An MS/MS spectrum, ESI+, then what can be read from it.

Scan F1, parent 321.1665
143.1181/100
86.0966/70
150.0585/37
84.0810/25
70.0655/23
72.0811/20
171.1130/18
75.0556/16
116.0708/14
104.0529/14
Ion C13H26N3O4S+, likely [M+H]+ of C13H25N3O4S; structure open. What was isolated is the M+1 isotope of that ion. Retention 108 s.

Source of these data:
Organism or sample type: Mus musculus
Acquired on: Q Exactive
Sample: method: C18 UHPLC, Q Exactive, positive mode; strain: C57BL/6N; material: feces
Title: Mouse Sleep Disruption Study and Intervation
Tags: Sleep Disruption
Accession: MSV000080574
